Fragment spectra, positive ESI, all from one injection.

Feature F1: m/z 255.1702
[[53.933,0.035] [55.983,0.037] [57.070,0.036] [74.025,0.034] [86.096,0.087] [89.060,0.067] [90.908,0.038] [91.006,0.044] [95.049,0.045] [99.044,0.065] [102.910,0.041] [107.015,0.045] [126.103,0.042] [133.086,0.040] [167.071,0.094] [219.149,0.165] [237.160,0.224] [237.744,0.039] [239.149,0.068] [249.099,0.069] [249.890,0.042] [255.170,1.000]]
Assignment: Mass differences fit H2O to 237.160, 2 H2O to 219.149. Tentative composition C13H23N2O3+. Confidence 0.70. Retention 132 s.

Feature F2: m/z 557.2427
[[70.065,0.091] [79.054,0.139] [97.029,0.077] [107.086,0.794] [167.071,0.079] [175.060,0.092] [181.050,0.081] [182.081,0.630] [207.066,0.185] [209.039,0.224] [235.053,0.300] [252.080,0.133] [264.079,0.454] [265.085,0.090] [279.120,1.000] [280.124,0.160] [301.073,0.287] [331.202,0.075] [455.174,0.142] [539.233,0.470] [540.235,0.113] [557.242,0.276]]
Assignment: Mass differences fit H2O to 539.233. Likely formula C28H36N4O6S ([M+H]+, ion C28H37N4O6S+). Confidence 0.89. Retention 142 s.
Chance of each structure for C28H36N4O6S [M+H]+: O=C1C2C3CCC(C3O)C2C(=O)N1CC1CCC(O)CC1CN1CCN(C2=NS(=O)(=O)c3ccccc32)CC1 (in silico) 8%; O=C1C2C3CCC(C3O)C2C(=O)N1CC1CCCCC1C[N+]1([O-])CCN(C2=NS(=O)(=O)c3ccccc32)CC1 (in silico) 5%; O=C1C2C3CCC(O)(C3O)C2C(=O)N1CC1CCCCC1CN1CCN(C2=NS(=O)(=O)c3ccccc32)CC1 (in silico) 3%; other 84%

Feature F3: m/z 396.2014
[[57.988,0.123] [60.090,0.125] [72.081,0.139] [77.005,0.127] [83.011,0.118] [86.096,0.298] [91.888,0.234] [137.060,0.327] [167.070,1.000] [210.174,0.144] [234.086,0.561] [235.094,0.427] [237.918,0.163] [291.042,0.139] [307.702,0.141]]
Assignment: Tentative composition C20H30NO7+. Some main peaks are unassigned, so the spectrum may be mixed. Retention 129 s.

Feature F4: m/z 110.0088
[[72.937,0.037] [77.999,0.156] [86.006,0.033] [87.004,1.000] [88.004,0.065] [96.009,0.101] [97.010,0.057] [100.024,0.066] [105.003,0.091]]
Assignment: Reads as magnesium adduct ion (MgC3H4NO2+). Confidence 0.94. Retention 140 s.

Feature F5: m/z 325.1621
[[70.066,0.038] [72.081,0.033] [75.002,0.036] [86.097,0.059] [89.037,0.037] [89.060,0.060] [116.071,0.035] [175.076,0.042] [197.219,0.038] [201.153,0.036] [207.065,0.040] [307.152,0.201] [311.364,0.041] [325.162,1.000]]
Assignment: Mass differences fit H2O to 307.152. Low-mass fragments fit 89.060 C4H9O2+, 86.097 C5H12N+, 70.066 C4H8N+. Commonly read as 89.060 (polyethylene glycol unit), 86.097 (leucine or isoleucine immonium), 70.066 (proline immonium), though other structures fit. No confident formula. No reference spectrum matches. Retention 139 s.

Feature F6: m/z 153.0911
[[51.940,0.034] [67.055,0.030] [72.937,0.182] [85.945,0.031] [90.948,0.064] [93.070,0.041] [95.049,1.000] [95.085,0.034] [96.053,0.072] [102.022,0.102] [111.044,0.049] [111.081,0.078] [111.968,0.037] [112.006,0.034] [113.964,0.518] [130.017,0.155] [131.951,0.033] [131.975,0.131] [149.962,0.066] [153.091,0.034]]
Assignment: Likely formula C9H12O2 ([M+H]+, ion C9H13O2+). Some main peaks are unassigned, so the spectrum may be mixed. Retention 137 s.

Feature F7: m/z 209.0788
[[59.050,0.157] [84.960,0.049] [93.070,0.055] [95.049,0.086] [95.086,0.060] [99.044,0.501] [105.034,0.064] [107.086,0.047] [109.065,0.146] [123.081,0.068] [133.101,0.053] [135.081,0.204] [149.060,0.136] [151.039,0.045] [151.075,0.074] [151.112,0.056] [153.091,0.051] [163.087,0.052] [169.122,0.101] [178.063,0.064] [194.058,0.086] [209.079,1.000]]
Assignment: Low-mass fragments fit 109.065 C7H9O+, 99.044 C5H7O2+, 59.050 C3H7O+. No confident formula. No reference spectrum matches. Retention 133 s.

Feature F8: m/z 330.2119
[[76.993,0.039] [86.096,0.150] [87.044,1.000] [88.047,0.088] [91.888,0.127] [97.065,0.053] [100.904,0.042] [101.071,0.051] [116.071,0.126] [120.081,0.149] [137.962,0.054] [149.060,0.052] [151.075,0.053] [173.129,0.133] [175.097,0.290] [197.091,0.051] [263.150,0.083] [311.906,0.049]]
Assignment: Tentative composition C13H32NO8+. Another ion of the same compound would help confirm this. Confidence 0.85. Retention 128 s.

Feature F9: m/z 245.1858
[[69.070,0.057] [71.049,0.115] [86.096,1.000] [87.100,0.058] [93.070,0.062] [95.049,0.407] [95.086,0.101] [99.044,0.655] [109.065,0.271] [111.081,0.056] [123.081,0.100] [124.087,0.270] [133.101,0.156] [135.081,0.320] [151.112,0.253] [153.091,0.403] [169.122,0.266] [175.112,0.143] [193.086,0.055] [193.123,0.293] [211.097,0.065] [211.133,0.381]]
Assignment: [M+H]+ of C12H24N2O3; a weak lead is Leucylleucine, CC(C)CC(N)C(=O)NC(CC(C)C)C(=O)O or something close to it. Confidence 0.62. Retention 131 s.
Chance of each structure for C12H24N2O3 [M+H]+: H-Leu-Ile-OH, CCC(C)C(NC(=O)C(N)CC(C)C)C(=O)O 6%; Leucylleucine, CC(C)CC(N)C(=O)NC(CC(C)C)C(=O)O 5%; other 89%

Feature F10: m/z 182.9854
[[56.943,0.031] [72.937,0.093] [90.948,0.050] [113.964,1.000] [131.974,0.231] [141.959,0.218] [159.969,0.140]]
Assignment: Likely inorganic or metal-containing ion. Confidence 0.80. Retention 129 s.

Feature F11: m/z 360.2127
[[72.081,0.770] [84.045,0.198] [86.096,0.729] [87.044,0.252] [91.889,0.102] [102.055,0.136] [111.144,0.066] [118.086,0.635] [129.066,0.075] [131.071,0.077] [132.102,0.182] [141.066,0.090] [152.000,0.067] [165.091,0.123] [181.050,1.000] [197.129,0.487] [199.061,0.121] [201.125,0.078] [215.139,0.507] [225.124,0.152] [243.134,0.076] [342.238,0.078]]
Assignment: [M+H]+ of C16H29N3O6; a weak lead is Glu-Ile-Val, CCC(C)C(NC(=O)C(N)CCC(=O)O)C(=O)NC(C(=O)O)C(C)C or something close to it. Confidence 0.51. Retention 130 s.
Chance of each structure for C16H29N3O6 [M+H]+: Glu-Ile-Val, CCC(C)C(NC(=O)C(N)CCC(=O)O)C(=O)NC(C(=O)O)C(C)C 34%; Glu-Leu-Val, CC(C)CC(NC(=O)C(N)CCC(=O)O)C(=O)NC(C(=O)O)C(C)C 9%; other 57%

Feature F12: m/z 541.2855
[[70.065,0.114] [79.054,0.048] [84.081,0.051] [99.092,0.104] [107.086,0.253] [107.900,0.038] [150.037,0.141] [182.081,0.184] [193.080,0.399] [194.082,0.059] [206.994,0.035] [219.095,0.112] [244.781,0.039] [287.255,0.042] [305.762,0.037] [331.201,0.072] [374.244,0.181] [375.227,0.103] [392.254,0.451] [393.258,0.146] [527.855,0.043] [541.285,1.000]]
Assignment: Low-mass fragments fit 107.086 C8H11+, 99.092 C5H11N2+, 70.065 C4H8N+. Commonly read as 70.065 (proline immonium), though other structures fit. No confident formula. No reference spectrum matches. Retention 129 s.

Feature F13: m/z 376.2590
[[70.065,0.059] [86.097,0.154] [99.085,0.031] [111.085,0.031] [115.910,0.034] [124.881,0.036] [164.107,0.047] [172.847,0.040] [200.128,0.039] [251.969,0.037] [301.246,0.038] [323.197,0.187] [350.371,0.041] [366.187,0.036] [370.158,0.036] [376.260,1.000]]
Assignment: Tentative composition C21H34N3O3+. This scan alone may not settle the call. Retention 132 s.

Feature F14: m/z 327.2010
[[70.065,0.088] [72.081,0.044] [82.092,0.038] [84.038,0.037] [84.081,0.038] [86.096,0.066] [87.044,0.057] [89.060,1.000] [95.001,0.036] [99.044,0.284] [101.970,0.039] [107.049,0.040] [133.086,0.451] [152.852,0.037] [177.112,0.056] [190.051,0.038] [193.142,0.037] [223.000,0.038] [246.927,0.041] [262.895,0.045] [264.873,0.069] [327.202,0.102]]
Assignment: [M+H]+ of C14H30O8: heptaethylene glycol, OCCOCCOCCOCCOCCOCCOCCO. This scan alone may not settle the call. Confidence 0.92. Retention 135 s.
Chance of each structure for C14H30O8 [M+H]+: heptaethylene glycol, OCCOCCOCCOCCOCCOCCOCCO 92%; other 8%

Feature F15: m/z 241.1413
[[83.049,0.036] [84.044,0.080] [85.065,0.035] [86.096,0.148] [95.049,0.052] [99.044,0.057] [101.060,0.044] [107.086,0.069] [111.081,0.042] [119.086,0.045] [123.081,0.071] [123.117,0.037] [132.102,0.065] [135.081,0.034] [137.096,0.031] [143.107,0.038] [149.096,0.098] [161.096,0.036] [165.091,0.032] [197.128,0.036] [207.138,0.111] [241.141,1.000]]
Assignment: Low-mass fragments fit 132.102 C6H14NO2+, 101.060 C5H9O2+, 86.096 C5H12N+. Commonly read as 86.096 (leucine or isoleucine immonium), though other structures fit. No confident formula. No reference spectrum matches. Retention 140 s.

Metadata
Species: Homo sapiens
MS platform: Q Exactive
Preparation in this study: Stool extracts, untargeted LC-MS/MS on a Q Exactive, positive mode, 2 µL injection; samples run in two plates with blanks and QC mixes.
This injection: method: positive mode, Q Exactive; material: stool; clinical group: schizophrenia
Title: Schizophrenia and aging study
